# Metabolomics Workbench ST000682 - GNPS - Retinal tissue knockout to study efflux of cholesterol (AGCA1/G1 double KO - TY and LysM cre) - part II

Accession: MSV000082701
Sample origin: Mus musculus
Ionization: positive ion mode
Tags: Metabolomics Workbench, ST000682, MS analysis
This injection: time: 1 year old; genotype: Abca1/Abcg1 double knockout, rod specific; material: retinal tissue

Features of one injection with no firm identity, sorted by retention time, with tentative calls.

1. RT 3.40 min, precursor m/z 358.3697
# Large [20-100%]
358.3662 [C22H48NO2+ precursor], 284.2949 [C18H38NO+]
# Medium [5-20%]
341.3025, 341.0956
# Small [0-5%]
340.3598, 327.2876, 309.2776, 292.9862, 284.2241, 274.9764
Annotation: Tentative composition C22H48NO2+. Confidence 0.74.

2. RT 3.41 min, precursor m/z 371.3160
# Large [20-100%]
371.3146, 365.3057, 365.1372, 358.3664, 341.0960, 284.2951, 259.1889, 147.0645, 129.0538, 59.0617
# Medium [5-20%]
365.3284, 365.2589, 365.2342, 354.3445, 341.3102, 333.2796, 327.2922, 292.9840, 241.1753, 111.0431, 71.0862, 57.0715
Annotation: Tentative composition C22H43O4+. Much of the strong signal is not assigned to this ion.

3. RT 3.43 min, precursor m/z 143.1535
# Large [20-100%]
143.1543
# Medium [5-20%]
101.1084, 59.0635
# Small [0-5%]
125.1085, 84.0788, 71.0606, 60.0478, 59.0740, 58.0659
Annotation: Likely formula C8H18N2 ([M+H]+, ion C8H19N2+).

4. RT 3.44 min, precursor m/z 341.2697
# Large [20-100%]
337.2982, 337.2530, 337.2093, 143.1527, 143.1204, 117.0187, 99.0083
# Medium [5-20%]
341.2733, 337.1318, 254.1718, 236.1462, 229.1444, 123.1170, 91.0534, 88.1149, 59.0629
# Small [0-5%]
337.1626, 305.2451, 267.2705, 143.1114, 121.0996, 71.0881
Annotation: The ion is C20H37O4+. This scan alone may not settle the call. Much of the strong signal is not assigned to this ion.

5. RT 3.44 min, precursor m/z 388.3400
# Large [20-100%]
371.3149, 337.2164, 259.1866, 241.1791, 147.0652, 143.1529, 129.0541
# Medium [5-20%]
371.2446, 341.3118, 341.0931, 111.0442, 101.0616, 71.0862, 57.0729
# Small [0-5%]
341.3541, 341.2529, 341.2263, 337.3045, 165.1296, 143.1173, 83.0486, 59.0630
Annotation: Neutral losses: NH3 to 371.3149. Formula candidates: C22H46NO4+ (score 0.64, explains 42%). The first would be C22H42O4 as [M+NH4]+. If C22H46NO4+: main product ions: 371.3149 C22H43O4+, 147.0652 C6H11O4+, 129.0541 C6H9O3+, 111.0442 C6H7O2+, 71.0862 C5H11+.

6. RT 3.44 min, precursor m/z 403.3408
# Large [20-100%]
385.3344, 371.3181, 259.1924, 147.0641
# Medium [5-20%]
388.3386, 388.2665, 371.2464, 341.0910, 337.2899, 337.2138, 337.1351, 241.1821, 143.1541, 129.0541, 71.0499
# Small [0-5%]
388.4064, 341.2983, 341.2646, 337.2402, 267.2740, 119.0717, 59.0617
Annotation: Tentative composition C23H47O5+. This scan alone may not settle the call.

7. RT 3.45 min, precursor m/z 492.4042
# Large [20-100%]
475.2998, 403.3454 [C26H45NO2+•], 385.3387, 385.3182, 371.3185 [C25H41NO+•], 102.1283 [C6H16N+]
# Medium [5-20%]
464.4034, 464.3705 [C28H50NO4+], 419.2389, 403.3012, 403.2369, 388.2447, 363.1797, 363.1613, 341.3029 [C21H41O3+], 341.0924, 337.2630, 337.2147, 307.1129, 267.2693 [C18H35O+], 259.1878, 241.1819
Annotation: Tentative composition C30H54NO4+. This scan alone may not settle the call. Confidence 0.70.

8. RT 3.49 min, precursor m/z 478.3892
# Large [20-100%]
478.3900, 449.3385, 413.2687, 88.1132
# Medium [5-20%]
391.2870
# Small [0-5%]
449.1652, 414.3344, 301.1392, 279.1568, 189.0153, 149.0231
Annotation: The ion is C29H52NO4+. This scan alone may not settle the call.

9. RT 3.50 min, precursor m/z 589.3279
# Large [20-100%]
589.3294 [C35H45N2O6+ precursor], 531.2767 [C33H39O6+], 478.3931, 449.3356, 413.2668, 59.0633
# Medium [5-20%]
397.1948, 391.2859 [C24H39O4+], 133.0642 [C9H9O+], 119.0835
# Small [0-5%]
531.4201, 478.3459, 411.1821 [C24H27O6+], 307.1175, 301.1522, 301.1386, 279.1481, 263.1215, 261.1139, 243.0969, 235.1467, 199.1095
Annotation: Tentative composition C35H45N2O6+. Another ion of the same compound would help confirm this. Confidence 0.70.

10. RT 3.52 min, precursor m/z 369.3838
# Large [20-100%]
369.3842 [C23H49N2O+ precursor], 324.3282 [C21H42NO+]
# Medium [5-20%]
261.1301, 261.1115, 159.0197, 59.0614 [C2H7N2+]
# Small [0-5%]
324.3607, 278.9550, 267.2767, 261.1991, 261.1502, 202.1985, 202.1925, 197.1339, 196.0632, 195.0556, 195.0231, 177.0458, 161.1319, 158.0046, 101.0614, 57.0788
Annotation: Tentative composition C23H49N2O+. Confidence 0.86.
Chance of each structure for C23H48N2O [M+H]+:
Stearamidopropyl dimethylamine, CCCCCCCCCCCCCCCCCC(=O)NCCCN(C)C: 0.30
N-[3-(dimethylamino)propyl]-16-methylheptadecanamide, CC(C)CCCCCCCCCCCCCCC(=O)NCCCN(C)C: 0.23
N-[1-(dimethylamino)propan-2-yl]octadecanamide, CCCCCCCCCCCCCCCCCC(=O)NC(C)CN(C)C: 0.06
something else: 0.41

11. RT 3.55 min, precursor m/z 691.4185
# Large [20-100%]
691.4194 [C40H60NaO8+ precursor], 413.2662, 301.1411 [C16H22NaO4+]
# Small [0-5%]
566.4595, 566.3853, 566.3452, 566.2551, 500.3832, 483.3516, 393.2963 [C22H42NaO4+], 369.3834
Annotation: Likely formula C40H60O8 ([M+Na]+, ion C40H60NaO8+). Confidence 0.77.
Chance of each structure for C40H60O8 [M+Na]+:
CCC(C)C(=O)c1c(O)c(CC=C(C)C)c(O)c(C(CCCCC(C)C)c2c(O)c(CC=C(C)C)c(O)c(C(O)C(C)CC)c2O)c1O (in silico): 0.16
something else: 0.84

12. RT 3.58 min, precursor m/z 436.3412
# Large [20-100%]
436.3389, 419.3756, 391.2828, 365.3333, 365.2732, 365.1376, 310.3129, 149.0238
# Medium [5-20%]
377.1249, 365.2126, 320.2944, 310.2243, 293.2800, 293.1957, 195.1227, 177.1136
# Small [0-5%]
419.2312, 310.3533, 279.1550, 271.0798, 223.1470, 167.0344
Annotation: Tentative composition C26H46NO4+. This scan alone may not settle the call.

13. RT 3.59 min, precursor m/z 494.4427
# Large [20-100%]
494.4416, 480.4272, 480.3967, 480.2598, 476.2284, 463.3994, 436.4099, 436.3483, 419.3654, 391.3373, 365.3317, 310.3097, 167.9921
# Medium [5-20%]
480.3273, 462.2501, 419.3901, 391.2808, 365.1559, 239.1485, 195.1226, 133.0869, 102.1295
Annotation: Neutral losses: CH5N to 463.3994. Small ions: 133.0869 C6H13O3+. Often a marker: 133.0869 (polyethylene glycol unit); isomers are possible.

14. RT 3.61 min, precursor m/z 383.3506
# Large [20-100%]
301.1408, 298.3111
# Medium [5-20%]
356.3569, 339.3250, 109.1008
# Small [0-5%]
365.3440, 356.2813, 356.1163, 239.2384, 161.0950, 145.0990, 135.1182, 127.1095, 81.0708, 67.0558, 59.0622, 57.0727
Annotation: Tentative composition C24H47O3+. This scan alone may not settle the call. Much of the strong signal is not assigned to this ion.

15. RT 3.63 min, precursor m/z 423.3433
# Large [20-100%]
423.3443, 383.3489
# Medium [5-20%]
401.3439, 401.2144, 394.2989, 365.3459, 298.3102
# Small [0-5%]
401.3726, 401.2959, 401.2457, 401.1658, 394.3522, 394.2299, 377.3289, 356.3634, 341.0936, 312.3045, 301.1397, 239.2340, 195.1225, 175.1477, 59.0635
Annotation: Tentative composition C24H48NaO4+. Another ion of the same compound would help confirm this.
